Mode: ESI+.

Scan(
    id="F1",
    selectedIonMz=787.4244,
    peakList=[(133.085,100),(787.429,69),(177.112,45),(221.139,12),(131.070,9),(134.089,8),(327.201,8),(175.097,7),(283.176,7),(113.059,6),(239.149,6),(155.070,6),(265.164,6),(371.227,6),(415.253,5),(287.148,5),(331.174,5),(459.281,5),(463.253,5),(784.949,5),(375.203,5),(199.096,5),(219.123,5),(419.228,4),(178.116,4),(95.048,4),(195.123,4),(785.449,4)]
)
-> Tentative composition C36H67O18+. RT = 6.2 min.
Peak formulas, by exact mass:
  787.429 = C36H67O18+ (precursor)
  463.253 = C22H39O10+
  459.281 = C20H43O11+
  419.228 = C20H35O9+
  415.253 = C18H39O10+
  375.203 = C18H31O8+
  371.227 = C16H35O9+
  331.174 = C16H27O7+
  327.201 = C14H31O8+
  287.148 = C14H23O6+
  283.176 = C12H27O7+
  265.164 = C12H25O6+
  239.149 = C10H23O6+
  221.139 = C10H21O5+
  219.123 = C10H19O5+
  199.096 = C10H15O4+
  195.123 = C8H19O5+
  177.112 = C8H17O4+
  175.097 = C8H15O4+
  155.070 = C8H11O3+
  131.070 = C6H11O3+
  113.059 = C6H9O2+
  95.048 = C6H7O+

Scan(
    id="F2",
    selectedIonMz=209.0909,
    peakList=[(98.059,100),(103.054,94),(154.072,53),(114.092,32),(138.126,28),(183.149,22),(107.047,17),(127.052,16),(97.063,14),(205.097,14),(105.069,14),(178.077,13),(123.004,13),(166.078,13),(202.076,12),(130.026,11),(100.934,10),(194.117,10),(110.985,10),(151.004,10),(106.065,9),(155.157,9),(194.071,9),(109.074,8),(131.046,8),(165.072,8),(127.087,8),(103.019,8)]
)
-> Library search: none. Formula candidates: C10H13N2O3+, score 0.44. RT = 8.0 min

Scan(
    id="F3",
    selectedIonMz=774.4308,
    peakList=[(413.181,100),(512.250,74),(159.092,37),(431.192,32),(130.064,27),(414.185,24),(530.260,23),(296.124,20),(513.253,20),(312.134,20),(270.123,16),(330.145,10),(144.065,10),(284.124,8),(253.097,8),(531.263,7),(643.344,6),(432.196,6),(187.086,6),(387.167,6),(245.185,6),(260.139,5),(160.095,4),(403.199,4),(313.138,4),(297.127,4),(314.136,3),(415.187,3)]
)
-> C38H60N7O10+; most likely C38H59N7O10 as [M+H]+. No structure assigned. RT = 7.5 min.
Peak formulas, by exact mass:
  245.185 = C12H25N2O3+
  187.086 = C11H11N2O+
  159.092 = C10H11N2+
  144.065 = C6H10NO3+
  130.064 = C9H8N+

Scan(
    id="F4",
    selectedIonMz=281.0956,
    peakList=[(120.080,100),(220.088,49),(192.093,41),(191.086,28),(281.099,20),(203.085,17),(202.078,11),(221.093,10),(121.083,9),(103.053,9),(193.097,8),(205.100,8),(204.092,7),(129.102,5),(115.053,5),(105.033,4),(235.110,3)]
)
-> Reads as calcium adduct ion (CaC15H17N2O+). RT = 6.5 min

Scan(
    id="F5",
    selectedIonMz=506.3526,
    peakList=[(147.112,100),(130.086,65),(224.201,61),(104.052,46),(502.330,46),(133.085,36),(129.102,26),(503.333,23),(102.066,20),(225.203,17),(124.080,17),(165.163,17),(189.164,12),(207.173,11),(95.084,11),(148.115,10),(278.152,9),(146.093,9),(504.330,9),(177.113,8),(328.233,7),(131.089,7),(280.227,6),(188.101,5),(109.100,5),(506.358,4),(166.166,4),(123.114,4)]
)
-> C28H48N3O5+; most likely C28H47N3O5 as [M+H]+. No structure assigned. A better scan would help confirm this. RT = 8.1 min.
Peak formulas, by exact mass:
  506.358 = C28H48N3O5+ (precursor)
  280.227 = C17H30NO2+
  278.152 = C19H20NO+
  224.201 = C14H26NO+
  207.173 = C14H23O+
  189.164 = C14H21+
  188.101 = C7H14N3O3+
  165.163 = C12H21+
  147.112 = C6H15N2O2+
  130.086 = C6H12NO2+
  129.102 = C6H13N2O+
  123.114 = C9H15+
  109.100 = C8H13+
  102.066 = C3H8N3O+
  95.084 = C7H11+

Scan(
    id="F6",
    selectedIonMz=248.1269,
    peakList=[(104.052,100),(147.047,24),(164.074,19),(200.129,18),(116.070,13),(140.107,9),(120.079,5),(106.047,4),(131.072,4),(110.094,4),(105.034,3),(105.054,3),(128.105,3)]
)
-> Tentative composition C14H18NO3+. Much of the strong signal is not assigned to this ion. RT = 6.3 min

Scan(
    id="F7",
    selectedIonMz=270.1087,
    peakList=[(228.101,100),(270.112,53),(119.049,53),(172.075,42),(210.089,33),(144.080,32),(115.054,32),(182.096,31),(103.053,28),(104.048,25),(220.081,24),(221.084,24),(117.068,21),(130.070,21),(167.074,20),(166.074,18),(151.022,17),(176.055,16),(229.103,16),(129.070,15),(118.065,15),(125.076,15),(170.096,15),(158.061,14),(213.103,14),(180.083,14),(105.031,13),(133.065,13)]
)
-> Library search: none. Formula candidates: C16H16NO3+, score 0.28. Mass differences fit C2H4O2 to 210.089. RT = 6.7 min

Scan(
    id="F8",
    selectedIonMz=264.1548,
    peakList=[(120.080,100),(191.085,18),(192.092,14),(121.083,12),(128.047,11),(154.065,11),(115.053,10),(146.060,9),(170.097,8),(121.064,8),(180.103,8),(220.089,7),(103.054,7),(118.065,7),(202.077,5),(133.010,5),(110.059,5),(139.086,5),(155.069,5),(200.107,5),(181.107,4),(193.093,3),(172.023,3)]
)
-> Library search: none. Formula candidates: C15H22NO3+, score 0.24. RT = 7.6 min

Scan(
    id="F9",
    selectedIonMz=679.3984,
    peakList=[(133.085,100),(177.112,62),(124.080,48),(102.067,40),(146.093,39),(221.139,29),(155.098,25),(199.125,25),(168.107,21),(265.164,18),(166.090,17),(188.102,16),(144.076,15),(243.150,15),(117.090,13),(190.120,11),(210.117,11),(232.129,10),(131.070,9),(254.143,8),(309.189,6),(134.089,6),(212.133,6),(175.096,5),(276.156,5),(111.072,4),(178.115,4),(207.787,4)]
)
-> [M+H]+ of C30H62O16; probably HO-PEG15-OH, OCCOCCOCCOCCOCCOCCOCCOCCOCCOCCOCCOCCOCCOCCOCCO or a near isomer. RT = 7.7 min.
Peak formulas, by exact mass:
  309.189 = C14H29O7+
  265.164 = C12H25O6+
  221.139 = C10H21O5+
  177.112 = C8H17O4+
  175.096 = C8H15O4+
  131.070 = C6H11O3+
  117.090 = C6H13O2+
Structure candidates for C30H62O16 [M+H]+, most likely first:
  HO-PEG15-OH, OCCOCCOCCOCCOCCOCCOCCOCCOCCOCCOCCOCCOCCOCCOCCO (0.50)
  other (0.50)

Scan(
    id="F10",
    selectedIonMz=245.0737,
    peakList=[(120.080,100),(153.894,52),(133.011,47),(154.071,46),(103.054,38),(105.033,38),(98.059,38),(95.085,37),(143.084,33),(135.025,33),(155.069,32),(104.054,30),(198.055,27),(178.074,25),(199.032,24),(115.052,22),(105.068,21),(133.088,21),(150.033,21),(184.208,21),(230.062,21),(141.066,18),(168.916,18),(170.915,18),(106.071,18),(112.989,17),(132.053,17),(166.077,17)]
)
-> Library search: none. No confident formula. Mass differences fit C2H6O to 199.032, C2H8NO4P to 104.054. RT = 8.0 min

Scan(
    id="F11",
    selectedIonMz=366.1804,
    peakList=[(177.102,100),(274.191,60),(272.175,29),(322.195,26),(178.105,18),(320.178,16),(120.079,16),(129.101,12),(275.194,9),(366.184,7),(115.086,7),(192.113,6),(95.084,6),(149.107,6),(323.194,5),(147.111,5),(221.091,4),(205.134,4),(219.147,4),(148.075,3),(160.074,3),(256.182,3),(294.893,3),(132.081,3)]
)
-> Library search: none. Formula candidates: C18H28N3O3S+, score 0.31. Mass differences fit CH2O2 to 320.178. Small ions: 115.086 C5H11N2O+. RT = 7.0 min

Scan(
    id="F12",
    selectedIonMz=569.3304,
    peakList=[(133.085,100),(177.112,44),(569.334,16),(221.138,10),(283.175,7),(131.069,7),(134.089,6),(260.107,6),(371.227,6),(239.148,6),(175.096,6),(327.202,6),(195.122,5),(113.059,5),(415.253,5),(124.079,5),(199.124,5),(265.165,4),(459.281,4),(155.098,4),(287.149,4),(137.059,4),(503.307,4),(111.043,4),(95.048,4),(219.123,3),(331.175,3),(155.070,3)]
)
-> Tentative composition C31H45N4O6+. This ion alone may not settle the call. RT = 6.3 min.
Peak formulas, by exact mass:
  569.334 = C31H45N4O6+ (precursor)
  459.281 = C26H39N2O5+
  283.175 = C13H23N4O3+
  260.107 = C18H14NO+
  199.124 = C13H15N2+
  131.069 = C6H11O3+
  113.059 = C6H9O2+

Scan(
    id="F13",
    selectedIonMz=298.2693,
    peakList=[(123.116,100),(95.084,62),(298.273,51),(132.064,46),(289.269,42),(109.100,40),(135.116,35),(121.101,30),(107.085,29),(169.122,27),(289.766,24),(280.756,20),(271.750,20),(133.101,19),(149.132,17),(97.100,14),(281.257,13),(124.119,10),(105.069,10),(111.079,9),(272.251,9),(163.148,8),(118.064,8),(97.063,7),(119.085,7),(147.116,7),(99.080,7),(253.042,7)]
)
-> Tentative composition C18H36NO2+. A better scan would help confirm this. RT = 7.7 min.
Peak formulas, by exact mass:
  298.273 = C18H36NO2+ (precursor)
  169.122 = C10H17O2+
  163.148 = C12H19+
  149.132 = C11H17+
  147.116 = C11H15+
  135.116 = C10H15+
  123.116 = C9H15+
  121.101 = C9H13+
  119.085 = C9H11+
  111.079 = C7H11O+
  109.100 = C8H13+
  107.085 = C8H11+
  105.069 = C8H9+
  99.080 = C6H11O+
  97.100 = C7H13+
  97.063 = C6H9O+
  95.084 = C7H11+

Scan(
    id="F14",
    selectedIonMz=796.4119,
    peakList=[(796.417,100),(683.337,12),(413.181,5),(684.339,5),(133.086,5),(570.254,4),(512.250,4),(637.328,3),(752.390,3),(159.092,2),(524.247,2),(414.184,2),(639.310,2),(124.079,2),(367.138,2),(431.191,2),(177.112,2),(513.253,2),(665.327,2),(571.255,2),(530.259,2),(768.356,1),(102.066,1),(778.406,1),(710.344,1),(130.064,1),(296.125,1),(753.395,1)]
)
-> C38H59N7NaO10+; most likely C38H59N7O10 as [M+Na]+. No structure assigned. This ion alone may not settle the call. RT = 7.5 min.
Peak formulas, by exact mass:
  796.417 = C38H59N7NaO10+ (precursor)
  778.406 = C38H57N7NaO9+ (loss of H2O)
  159.092 = C10H11N2+
  102.066 = C3H8N3O+

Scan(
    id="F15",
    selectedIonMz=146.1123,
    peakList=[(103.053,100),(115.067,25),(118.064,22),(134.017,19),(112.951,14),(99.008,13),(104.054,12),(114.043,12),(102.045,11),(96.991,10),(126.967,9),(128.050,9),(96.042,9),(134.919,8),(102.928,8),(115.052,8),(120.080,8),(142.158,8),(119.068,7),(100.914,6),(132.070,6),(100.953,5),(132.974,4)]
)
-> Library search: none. No confident formula. RT = 7.3 min

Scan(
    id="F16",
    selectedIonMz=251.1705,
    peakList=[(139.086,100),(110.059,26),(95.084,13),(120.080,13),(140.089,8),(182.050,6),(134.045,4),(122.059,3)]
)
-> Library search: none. Formula candidates: C9H23N4O4+, score 0.23. RT = 6.8 min

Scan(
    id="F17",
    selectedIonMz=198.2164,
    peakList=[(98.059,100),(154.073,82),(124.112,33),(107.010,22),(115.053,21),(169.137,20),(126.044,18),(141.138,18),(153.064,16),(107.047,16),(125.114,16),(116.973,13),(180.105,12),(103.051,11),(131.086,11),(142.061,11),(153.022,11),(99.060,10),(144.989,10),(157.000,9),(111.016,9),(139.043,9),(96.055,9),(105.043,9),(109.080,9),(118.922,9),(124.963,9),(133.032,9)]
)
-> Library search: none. No confident formula. RT = 8.1 min

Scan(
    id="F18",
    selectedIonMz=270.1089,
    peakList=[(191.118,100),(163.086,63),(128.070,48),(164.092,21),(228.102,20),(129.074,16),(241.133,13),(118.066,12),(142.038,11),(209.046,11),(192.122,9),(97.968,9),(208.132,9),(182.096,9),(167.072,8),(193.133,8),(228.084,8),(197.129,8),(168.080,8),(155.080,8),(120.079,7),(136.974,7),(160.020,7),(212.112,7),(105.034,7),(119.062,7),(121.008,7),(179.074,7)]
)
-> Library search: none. No confident formula. RT = 6.3 min

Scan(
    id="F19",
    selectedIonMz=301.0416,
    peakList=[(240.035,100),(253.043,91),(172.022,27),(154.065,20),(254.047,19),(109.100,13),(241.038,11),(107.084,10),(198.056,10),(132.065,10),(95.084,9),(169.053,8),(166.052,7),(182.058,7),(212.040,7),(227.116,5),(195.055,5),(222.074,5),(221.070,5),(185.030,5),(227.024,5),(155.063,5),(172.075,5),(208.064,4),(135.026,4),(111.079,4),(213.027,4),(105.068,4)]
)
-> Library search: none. Formula candidates: C8H18N2O4PS2+, score 0.43; C10H13N4O3S2+, score 0.08. RT = 7.7 min

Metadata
Organism: Photorhabdus or Xenorhabdus
MS platform: impact
Preparation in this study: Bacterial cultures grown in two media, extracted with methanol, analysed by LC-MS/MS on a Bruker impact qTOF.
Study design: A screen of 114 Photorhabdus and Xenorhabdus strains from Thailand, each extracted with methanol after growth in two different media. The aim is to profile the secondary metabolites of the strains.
Material: bacterial culture extract
Extract: methanol
Method: Bruker impact qTOF LC-MS/MS
Project: PhotoXeno Thai screen
Tags: Thailand, Bacteria, Xenorhabdus, Photorhabdus
